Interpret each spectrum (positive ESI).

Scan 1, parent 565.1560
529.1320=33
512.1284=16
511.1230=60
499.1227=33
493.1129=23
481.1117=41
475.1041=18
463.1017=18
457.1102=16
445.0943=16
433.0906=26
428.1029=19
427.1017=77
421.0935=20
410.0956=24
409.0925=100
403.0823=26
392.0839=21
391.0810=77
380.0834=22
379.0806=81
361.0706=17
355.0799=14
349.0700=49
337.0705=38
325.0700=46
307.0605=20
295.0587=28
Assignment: Ion formula C26H29O14+; adduct and structure open. Retention 3.5 min.

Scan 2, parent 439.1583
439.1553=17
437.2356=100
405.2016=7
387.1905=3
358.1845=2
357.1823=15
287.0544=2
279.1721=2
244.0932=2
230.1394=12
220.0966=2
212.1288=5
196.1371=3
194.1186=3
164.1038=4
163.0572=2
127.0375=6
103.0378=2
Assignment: Ion formula probably C19H28NaO10+. Another ion of the same compound would help confirm this. Much of the strong signal is not assigned to this ion. Retention 3.5 min.

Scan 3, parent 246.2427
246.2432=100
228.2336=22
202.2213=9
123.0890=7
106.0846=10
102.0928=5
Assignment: Ion formula C14H32NO2+; adduct and structure open. Retention 5.0 min.

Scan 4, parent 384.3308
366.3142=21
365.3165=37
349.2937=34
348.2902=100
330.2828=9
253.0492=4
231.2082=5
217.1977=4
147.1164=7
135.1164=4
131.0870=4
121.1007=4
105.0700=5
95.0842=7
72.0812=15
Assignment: Small ions: 147.1164 C11H15+, 72.0812 C4H10N+. Retention 5.4 min.

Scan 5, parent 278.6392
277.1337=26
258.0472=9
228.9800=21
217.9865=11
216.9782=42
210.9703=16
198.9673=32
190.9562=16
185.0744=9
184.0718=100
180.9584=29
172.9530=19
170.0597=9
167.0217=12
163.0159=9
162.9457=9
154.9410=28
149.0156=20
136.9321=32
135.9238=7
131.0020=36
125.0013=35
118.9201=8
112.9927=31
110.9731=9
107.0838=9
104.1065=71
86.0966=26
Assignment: Unassigned. Retention 6.5 min.

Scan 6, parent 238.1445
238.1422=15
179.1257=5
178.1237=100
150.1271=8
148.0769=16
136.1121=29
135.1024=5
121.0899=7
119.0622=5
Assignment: Ion formula C13H20NO3+; adduct and structure open. This scan alone may not settle the call. Retention 5.5 min.

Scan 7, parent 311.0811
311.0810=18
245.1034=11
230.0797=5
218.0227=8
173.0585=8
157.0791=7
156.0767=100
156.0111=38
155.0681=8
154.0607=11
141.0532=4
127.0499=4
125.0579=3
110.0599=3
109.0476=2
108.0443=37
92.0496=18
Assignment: [M+H]+ of C12H14N4O4S, probably Sulfadimethoxine, COc1cc(NS(=O)(=O)c2ccc(N)cc2)nc(OC)n1. Class: Benzene and substituted derivatives. Retention 4.4 min.
Peak assignments: 311.0810: C12H15N4O4S+ precursor; 245.1034: C12H13N4O2+; 218.0227: C6H8N3O4S+ (*S(=O)(=O)Nc1cc(OC)nc(OC)n1); 156.0767: C6H10N3O2+ (*Nc1cc(OC)nc(OC)n1); 156.0111: C6H6NO2S+ (*S(=O)(=O)c1ccc(N)cc1); 154.0607: C6H8N3O2+ (*Nc1cc(OC)nc(OC)n1); 108.0443: C6H6NO+; 92.0496: C6H6N+ (*c1ccc(N)cc1)
Ranked candidates for C12H14N4O4S [M+H]+: Sulfadimethoxine, COc1cc(NS(=O)(=O)c2ccc(N)cc2)nc(OC)n1 (79%); sulphamoprine, COc1cc(OC)nc(NS(=O)(=O)c2ccc(N)cc2)n1 (9%); Sulfadoxine, COc1ncnc(NS(=O)(=O)c2ccc(N)cc2)c1OC (5%); something else (7%)

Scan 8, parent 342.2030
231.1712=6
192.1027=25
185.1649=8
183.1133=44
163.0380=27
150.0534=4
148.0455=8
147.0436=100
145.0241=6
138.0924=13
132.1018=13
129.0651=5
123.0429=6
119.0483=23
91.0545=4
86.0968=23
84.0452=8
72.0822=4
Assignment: Ion formula probably C16H28N3O5+. Another ion of the same compound would help confirm this. Retention 3.7 min.
Peak assignments: 185.1649: C10H21N2O+; 183.1133: C9H15N2O2+; 163.0380: C9H7O3+; 147.0436: C9H7O2+; 145.0241: C4H5N2O4+; 132.1018: C6H14NO2+; 129.0651: C5H9N2O2+; 123.0429: C7H7O2+; 119.0483: C8H7O+; 91.0545: C7H7+; 86.0968: C5H12N+

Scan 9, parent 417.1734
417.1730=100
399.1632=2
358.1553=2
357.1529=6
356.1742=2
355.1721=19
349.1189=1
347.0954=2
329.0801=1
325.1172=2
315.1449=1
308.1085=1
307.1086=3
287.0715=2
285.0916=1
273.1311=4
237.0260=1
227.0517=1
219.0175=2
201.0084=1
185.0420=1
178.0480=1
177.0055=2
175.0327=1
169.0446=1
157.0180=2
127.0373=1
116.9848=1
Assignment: Tentatively CCCC(C)OC1OC(COC(=O)CC(C)(O)CC(=O)O)C(O)C(O)C1O or a related isomer (C17H30O10, [M+Na]+). Class: Saccharolipids. Retention 3.9 min.
Peak assignments: 417.1730: C17H30NaO10+ precursor; 399.1632: C17H28NaO9+; 357.1529: C17H25O8+; 355.1721: C16H28NaO7+; 347.0954: C12H20NaO10+; 273.1311: C11H22NaO6+; 227.0517: C8H12NaO6+; 185.0420: C6H10NaO5+; 127.0373: C4H8NaO3+
Ranked candidates for C17H30O10 [M+Na]+: CCCC(C)OC1OC(COC(=O)CC(C)(O)CC(=O)O)C(O)C(O)C1O (58%); something else (42%)

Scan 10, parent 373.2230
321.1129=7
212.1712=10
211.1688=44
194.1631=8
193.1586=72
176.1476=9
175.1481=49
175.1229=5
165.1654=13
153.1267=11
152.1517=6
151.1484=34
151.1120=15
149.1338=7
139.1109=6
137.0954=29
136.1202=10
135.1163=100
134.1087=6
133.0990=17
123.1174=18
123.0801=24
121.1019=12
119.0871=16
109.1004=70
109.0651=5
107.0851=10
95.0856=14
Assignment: C19H33O7+; most likely C19H32O7 as [M+H]+. No structure assigned. Class: Fatty Acyls. Retention 4.1 min.
Peak assignments: 211.1688: C13H23O2+; 193.1586: C13H21O+; 175.1481: C13H19+; 153.1267: C10H17O+; 151.1484: C11H19+; 151.1120: C10H15O+; 139.1109: C9H15O+; 137.0954: C9H13O+; 135.1163: C10H15+; 123.1174: C9H15+; 123.0801: C8H11O+; 121.1019: C9H13+; 109.1004: C8H13+; 109.0651: C7H9O+; 107.0851: C8H11+; 95.0856: C7H11+
Ranked candidates for C19H32O7 [M+H]+: CC1=CC(=O)CC(C)(C)C1CCC(C)OC1OC(CO)C(O)C(O)C1O (12%); something else (88%)

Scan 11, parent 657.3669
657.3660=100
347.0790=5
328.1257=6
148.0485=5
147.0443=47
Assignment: Tentatively HO-PEG14-OH, OCCOCCOCCOCCOCCOCCOCCOCCOCCOCCOCCOCCOCCOCCO (C28H58O15, [M+Na]+). Another ion of the same compound would help confirm this. Retention 4.0 min.
Peak assignments: 657.3660: C28H58NaO15+ precursor; 147.0443: C9H7O2+

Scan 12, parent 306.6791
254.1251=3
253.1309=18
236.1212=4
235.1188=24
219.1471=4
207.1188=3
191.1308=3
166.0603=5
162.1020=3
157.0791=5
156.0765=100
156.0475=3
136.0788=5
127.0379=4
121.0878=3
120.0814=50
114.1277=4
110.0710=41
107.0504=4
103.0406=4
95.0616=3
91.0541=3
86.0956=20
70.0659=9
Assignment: Small ions: 86.0956 C5H12N+. Often a marker: 86.0956 (leucine or isoleucine immonium); isomers are possible. Retention 3.4 min.

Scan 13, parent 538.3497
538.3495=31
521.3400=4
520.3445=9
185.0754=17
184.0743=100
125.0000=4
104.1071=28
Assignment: Ion formula C26H53NO8P+; adduct and structure open. This scan alone may not settle the call. Retention 5.9 min.

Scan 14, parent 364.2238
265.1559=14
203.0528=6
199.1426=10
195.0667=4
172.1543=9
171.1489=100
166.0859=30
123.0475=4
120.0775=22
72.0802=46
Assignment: [M+H]+ of C19H29N3O4; probably Val-Val-Phe, CC(C)C(N)C(=O)NC(C(=O)NC(Cc1ccccc1)C(=O)O)C(C)C or a near isomer. Class: Polypeptides. Retention 3.6 min.
Peak assignments: 265.1559: C17H19N3+•; 171.1489: C9H19N2O+; 166.0859: C9H12NO2+; 72.0802: C4H10N+
Ranked candidates for C19H29N3O4 [M+H]+: Val-Val-Phe, CC(C)C(N)C(=O)NC(C(=O)NC(Cc1ccccc1)C(=O)O)C(C)C (74%); something else (26%)

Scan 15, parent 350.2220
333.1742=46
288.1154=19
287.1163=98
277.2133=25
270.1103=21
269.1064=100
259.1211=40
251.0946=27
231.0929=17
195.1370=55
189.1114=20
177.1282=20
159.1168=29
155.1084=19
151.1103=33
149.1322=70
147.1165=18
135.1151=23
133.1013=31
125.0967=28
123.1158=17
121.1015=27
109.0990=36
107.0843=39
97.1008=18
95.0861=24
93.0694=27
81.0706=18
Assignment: Small ions: 159.1168 C12H15+, 149.1322 C11H17+, 147.1165 C11H15+, 133.1013 C10H13+, 121.1015 C9H13+, 97.1008 C7H13+, 93.0694 C7H9+. Retention 5.2 min.

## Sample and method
Source given for the study: food metagenome
Acquired on: maXis
Study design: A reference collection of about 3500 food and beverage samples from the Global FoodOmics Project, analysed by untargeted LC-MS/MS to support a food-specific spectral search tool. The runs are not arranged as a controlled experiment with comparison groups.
Extract: ethanol
Method: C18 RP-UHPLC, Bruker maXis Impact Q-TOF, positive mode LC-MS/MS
Material: food and beverage
Study: Global Foodomics dataset 3500
MassIVE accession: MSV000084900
